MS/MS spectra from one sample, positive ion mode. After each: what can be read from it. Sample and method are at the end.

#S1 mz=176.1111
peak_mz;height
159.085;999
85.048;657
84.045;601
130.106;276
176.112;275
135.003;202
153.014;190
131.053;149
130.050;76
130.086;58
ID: Neutral losses: NH3 to 159.085, C2H7N to 131.053, CH2O2 to 130.106, C3H9NO2 to 85.048. Ion formula C7H15N2O3+; adduct and structure open. The selected precursor is its M+1 isotope peak. tR 132 s.

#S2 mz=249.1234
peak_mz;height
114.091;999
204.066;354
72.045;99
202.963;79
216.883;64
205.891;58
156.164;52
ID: Neutral losses: C2H7N to 204.066. Fragment formulas: 204.066 C11H10NO3+, 114.091 C6H12NO+, 72.045 C3H6NO+. Tentative composition C13H17N2O3+. tR 346 s.
Chance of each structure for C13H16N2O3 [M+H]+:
  CN(C)C(=O)CCCn1c(=O)oc2ccccc21 (in silico), p=0.17
  none of these, p=0.83

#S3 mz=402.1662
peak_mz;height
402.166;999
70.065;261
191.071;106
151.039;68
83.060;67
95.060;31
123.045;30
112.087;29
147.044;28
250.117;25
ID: Formula candidates: C20H24N3O6+ (73% of fragment height). Top candidate: [M+H]+ of C20H23N3O6. Under C20H24N3O6+: peaks explained: 191.071 C11H11O3+, 151.039 C8H7O3+, 70.065 C4H8N+. tR 480 s.

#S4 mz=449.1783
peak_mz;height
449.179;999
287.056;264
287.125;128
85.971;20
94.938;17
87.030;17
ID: Neutral losses: C6H10O5 to 287.125. Ion C21H30NaO9+, likely [M+Na]+ of C21H30O9; structure open. tR 782 s.

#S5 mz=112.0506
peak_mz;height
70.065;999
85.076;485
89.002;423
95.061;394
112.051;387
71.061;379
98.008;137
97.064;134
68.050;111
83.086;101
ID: Tentative composition C4H6N3O+. tR 1206 s.

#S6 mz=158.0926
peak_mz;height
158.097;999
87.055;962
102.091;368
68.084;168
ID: Fragment formulas: 102.091 C5H12NO+, 87.055 C3H7N2O+. Ion C6H12N3O2+, likely [M+H]+ of C6H11N3O2; structure open. tR 1291 s.

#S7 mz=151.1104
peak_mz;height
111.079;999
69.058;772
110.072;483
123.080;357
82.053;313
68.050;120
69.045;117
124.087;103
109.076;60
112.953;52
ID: Neutral losses: C2H4 to 123.080. Small ions: 124.087 C6H10N3+, 110.072 C5H8N3+, 109.076 C6H9N2+. Commonly read as 110.072 (histidine immonium), though other structures fit. tR 1314 s.

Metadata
Organism: Camellia sinensis
Instrument: Thermo Q-Exactive Focus
Sample: treatment: Tian-jian tea; factory: China Tea (Hunan) Anhua 1st Factory Co. Ltd; time: 2 years storage; material: dark tea leaves
Data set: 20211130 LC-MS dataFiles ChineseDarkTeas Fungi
